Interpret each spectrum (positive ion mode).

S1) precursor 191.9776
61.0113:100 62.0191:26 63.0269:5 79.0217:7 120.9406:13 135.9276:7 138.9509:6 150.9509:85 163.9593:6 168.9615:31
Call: Reads as inorganic or metal-containing ion. RT = 52 s

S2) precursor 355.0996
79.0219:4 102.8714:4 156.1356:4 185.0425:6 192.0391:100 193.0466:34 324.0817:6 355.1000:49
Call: Unassigned. RT = 56 s

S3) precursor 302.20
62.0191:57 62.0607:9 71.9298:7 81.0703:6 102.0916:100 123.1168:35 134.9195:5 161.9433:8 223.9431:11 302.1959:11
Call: By mass alone: 123.1168 C9H15+, 102.0916 C5H12NO+, 81.0703 C6H9+, 62.0607 C2H8NO+. RT = 62 s

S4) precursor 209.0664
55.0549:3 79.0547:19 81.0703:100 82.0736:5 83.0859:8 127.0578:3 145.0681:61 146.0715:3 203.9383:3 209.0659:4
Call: No confident match or formula. RT = 59 s

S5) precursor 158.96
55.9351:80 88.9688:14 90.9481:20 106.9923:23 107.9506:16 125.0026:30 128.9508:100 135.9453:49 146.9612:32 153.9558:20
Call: Reads as inorganic or metal-containing ion. RT = 62 s

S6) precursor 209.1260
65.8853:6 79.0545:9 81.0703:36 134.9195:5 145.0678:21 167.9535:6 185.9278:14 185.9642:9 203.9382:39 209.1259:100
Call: By mass alone: 81.0703 C6H9+. RT = 65 s

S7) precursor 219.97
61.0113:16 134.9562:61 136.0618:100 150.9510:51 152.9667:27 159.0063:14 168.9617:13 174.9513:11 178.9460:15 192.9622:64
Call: Reads as inorganic or metal-containing ion. RT = 55 s

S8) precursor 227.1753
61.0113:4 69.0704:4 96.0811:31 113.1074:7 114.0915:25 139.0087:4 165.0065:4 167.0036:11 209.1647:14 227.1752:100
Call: Possibly a dimer of the ion at 114.0915. By mass alone: 114.0915 C6H12NO+, 113.1074 C6H13N2+, 96.0811 C6H10N+, 69.0704 C5H9+. RT = 68 s

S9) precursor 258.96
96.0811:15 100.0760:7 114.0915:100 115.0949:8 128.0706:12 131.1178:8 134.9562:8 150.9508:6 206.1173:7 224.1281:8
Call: Reads as inorganic or metal-containing ion. This scan alone may not settle the call. RT = 57 s

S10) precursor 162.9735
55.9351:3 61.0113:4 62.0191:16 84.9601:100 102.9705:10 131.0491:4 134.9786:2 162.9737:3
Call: Reads as inorganic or metal-containing ion. RT = 57 s

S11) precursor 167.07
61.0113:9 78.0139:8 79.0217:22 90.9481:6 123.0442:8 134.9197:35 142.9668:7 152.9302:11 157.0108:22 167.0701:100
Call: By mass alone: 123.0442 C7H7O2+. RT = 59 s

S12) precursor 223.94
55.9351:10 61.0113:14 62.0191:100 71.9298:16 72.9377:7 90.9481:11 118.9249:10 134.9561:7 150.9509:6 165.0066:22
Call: Reads as inorganic or metal-containing ion. RT = 55 s

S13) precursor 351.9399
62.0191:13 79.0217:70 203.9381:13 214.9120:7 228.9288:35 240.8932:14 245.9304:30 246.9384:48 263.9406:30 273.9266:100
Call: Reads as inorganic or metal-containing ion. RT = 61 s

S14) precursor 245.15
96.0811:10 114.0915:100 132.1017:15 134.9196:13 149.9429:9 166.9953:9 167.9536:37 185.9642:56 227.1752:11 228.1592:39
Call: By mass alone: 132.1017 C6H14NO2+, 114.0915 C6H12NO+, 96.0811 C6H10N+. RT = 63 s

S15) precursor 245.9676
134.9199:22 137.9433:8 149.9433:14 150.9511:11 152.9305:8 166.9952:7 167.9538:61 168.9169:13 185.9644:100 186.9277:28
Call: Reads as inorganic or metal-containing ion. RT = 52 s

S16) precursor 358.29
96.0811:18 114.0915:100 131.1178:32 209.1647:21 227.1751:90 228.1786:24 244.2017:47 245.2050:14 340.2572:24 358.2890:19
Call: Likely formula C18H36N4O3 ([M+H]+, ion C18H37N4O3+). What was isolated is the M+1 isotope of that ion. RT = 67 s

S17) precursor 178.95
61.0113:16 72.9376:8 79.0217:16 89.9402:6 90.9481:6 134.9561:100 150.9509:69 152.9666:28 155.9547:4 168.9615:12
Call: Reads as inorganic or metal-containing ion. RT = 57 s

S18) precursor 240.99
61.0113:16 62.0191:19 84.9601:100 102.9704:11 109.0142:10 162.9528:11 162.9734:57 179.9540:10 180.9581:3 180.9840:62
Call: Reads as inorganic or metal-containing ion. This scan alone may not settle the call. RT = 52 s

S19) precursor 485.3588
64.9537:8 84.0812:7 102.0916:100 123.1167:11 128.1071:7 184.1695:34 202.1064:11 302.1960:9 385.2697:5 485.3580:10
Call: By mass alone: 128.1071 C7H14NO+, 123.1167 C9H15+, 102.0916 C5H12NO+, 84.0812 C5H10N+. RT = 63 s

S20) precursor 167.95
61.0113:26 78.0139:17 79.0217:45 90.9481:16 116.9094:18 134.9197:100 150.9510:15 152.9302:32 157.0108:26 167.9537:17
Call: Reads as inorganic or metal-containing ion. RT = 60 s

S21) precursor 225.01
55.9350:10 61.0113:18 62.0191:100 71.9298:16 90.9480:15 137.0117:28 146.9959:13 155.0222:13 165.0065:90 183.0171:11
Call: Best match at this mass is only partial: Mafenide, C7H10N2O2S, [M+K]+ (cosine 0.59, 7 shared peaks). RT = 58 s

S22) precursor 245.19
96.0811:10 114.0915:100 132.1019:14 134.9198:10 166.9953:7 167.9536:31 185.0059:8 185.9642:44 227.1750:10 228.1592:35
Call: Unknown. RT = 63 s

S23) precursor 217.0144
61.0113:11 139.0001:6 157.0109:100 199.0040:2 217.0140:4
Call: Unknown. RT = 59 s

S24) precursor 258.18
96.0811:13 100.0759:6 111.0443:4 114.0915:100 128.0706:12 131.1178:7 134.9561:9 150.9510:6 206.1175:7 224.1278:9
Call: By mass alone: 131.1178 C6H15N2O+, 128.0706 C6H10NO2+, 114.0915 C6H12NO+, 100.0759 C5H10NO+, 96.0811 C6H10N+. RT = 57 s

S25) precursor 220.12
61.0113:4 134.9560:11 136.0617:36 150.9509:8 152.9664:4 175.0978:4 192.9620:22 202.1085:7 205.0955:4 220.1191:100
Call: By mass alone: 136.0617 C5H6N5+. Often a marker: 136.0617 (protonated adenine); isomers are possible. RT = 59 s

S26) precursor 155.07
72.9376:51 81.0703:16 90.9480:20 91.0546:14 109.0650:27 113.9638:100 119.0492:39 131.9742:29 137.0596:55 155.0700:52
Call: By mass alone: 109.0650 C7H9O+, 91.0546 C7H7+, 81.0703 C6H9+. RT = 65 s

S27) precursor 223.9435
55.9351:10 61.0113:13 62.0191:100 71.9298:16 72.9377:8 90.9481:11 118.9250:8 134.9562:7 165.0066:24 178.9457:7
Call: Reads as inorganic or metal-containing ion. RT = 58 s

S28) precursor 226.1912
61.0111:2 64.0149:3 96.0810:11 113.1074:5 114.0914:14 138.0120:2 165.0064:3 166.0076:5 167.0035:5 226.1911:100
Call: By mass alone: 114.0914 C6H12NO+, 113.1074 C6H13N2+, 96.0810 C6H10N+. RT = 64 s

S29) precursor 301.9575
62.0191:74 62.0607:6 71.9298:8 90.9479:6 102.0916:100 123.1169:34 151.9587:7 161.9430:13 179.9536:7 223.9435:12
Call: Reads as inorganic or metal-containing ion. RT = 62 s

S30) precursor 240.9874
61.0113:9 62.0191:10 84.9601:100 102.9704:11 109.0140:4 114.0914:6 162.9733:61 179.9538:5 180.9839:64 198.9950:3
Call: Reads as inorganic or metal-containing ion. This scan alone may not settle the call. RT = 60 s

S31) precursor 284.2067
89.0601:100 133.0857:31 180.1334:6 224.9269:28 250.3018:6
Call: Unknown. RT = 67 s

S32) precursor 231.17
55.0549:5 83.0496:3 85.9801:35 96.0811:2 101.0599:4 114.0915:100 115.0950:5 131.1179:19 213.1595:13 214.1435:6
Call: By mass alone: 131.1179 C6H15N2O+, 114.0915 C6H12NO+. RT = 60 s

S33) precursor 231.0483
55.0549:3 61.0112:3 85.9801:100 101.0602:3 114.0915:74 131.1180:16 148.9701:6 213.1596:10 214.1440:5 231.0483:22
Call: Unknown. RT = 60 s

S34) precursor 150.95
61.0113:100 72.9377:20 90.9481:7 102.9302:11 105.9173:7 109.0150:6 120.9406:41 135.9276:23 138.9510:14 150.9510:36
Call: Reads as inorganic or metal-containing ion. RT = 55 s

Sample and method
Source: Euphorbiaceae
Acquired on: Q-Exactive Plus
Study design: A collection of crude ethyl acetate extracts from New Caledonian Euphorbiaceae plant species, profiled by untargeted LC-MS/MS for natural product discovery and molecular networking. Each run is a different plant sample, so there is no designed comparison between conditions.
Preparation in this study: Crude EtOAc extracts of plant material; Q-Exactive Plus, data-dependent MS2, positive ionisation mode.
Method: Q-Exactive Plus, ddMS2, positive mode
Extract: ethyl acetate
Setting: New Caledonia
Material: plant crude extract
Study: New Caledonian Euphorbiaceae part1
